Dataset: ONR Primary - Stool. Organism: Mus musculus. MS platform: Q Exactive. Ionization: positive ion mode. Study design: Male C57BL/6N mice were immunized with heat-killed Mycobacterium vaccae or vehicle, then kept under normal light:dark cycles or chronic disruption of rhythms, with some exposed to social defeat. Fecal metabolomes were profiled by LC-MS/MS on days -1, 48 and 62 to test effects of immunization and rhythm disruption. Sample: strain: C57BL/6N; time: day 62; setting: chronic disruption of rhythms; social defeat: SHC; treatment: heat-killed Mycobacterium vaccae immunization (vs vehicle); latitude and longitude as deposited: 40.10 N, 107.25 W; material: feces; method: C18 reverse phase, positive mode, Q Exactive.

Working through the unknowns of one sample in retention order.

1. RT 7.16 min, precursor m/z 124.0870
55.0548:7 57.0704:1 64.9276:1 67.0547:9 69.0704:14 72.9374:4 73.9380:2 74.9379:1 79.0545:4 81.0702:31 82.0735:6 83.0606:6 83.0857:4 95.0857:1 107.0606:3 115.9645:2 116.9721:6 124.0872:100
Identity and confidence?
Likely formula C6H9N3 ([M+H]+, ion C6H10N3+).

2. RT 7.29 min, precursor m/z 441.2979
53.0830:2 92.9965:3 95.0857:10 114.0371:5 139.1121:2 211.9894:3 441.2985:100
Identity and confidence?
[M+Na]+ of C26H42O4; best candidate, uncertain: Maxacalcitol, C=C1C(=CC=C2CCCC3(C)C2CCC3C(C)OCCC(C)(C)O)CC(O)CC1O. This scan alone may not settle the call. Confidence 0.58.
Candidates for C26H42O4 [M+Na]+, with the chance of each: Maxacalcitol, C=C1C(=CC=C2CCCC3(C)C2CCC3C(C)OCCC(C)(C)O)CC(O)CC1O, p=58% | 1-[2,4,6-trihydroxy-3-[(Z)-octadec-9-enyl]phenyl]ethanone, CCCCCCCCC=CCCCCCCCCc1c(O)cc(O)c(C(C)=O)c1O, p=3% | none of these, p=39%
Peak formulas, by exact mass: m/z 95.0857 C7H11+ | m/z 139.1121 C9H15O+ | m/z 441.2985 precursor

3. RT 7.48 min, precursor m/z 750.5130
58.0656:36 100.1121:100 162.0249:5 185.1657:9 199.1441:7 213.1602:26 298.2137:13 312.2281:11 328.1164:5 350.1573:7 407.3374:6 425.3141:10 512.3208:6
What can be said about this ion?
Low-mass fragments fit 100.1121 C6H14N+, 58.0656 C3H8N+.

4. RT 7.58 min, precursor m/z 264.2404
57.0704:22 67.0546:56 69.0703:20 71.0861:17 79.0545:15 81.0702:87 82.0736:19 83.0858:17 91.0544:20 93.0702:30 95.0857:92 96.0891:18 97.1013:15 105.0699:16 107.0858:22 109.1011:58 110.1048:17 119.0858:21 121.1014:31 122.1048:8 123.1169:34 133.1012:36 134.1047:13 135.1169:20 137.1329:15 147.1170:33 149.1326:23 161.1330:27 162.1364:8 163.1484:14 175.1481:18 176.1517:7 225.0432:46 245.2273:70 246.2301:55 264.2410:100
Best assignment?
A weak lead: FA 18:2, C18H32O2, [M+H-H2O]+. The selected precursor is its M+1 isotope peak. Confidence 0.52.

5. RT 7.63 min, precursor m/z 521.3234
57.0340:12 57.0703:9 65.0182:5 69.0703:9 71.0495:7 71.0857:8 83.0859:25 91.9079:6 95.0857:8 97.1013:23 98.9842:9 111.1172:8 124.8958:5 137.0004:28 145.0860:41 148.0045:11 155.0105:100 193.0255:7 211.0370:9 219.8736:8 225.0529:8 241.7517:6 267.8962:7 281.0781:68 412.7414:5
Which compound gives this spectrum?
Low-mass fragments fit 145.0860 C7H13O3+, 111.1172 C8H15+, 97.1013 C7H13+, 95.0857 C7H11+, 83.0859 C6H11+, 71.0857 C5H11+, 71.0495 C4H7O+, 69.0703 C5H9+, 57.0703 C4H9+, 57.0340 C3H5O+.

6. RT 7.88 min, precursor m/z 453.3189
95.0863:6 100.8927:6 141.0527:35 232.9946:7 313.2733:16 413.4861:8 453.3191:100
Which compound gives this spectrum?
Likely formula C24H46O6 ([M+Na]+, ion C24H46NaO6+). Confidence 0.70.
Candidates for C24H46O6 [M+Na]+, with the chance of each: Sorbitan stearate, CCCCCCCCCCCCCCCCCC(=O)OCC(O)C1OCC(O)C1O, p=32% | none of these, p=68%
Peak formulas, by exact mass: m/z 95.0863 C7H11+ | m/z 141.0527 C5H10NaO3+ | m/z 313.2733 C19H37O3+ (C5H9NaO3 lost) | m/z 453.3191 precursor

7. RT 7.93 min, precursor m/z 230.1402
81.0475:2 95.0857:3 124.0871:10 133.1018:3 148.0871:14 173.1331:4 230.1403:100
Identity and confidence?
Best ion formula, uncertain: C12H16N5+. Confidence 0.65.
Peak formulas, by exact mass: m/z 95.0857 C7H11+ (C5H5N5 lost) | m/z 124.0871 C6H10N3+ (C6H6N2 lost) | m/z 148.0871 C8H10N3+ (C4H6N2 lost) | m/z 230.1403 precursor

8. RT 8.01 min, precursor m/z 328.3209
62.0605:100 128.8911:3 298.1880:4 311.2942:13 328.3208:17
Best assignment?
Likely NAE 18:0, CCCCCCCCCCCCCCCCCC(=O)NCCO or a close isomer (C20H41NO2, [M+H]+). Confidence 0.71.
Candidates for C20H41NO2 [M+H]+, with the chance of each: NAE 18:0, CCCCCCCCCCCCCCCCCC(=O)NCCO, p=71% | none of these, p=29%
Peak formulas, by exact mass: m/z 62.0605 C2H8NO+ | m/z 311.2942 C20H39O2+ (NH3 lost) | m/z 328.3208 precursor
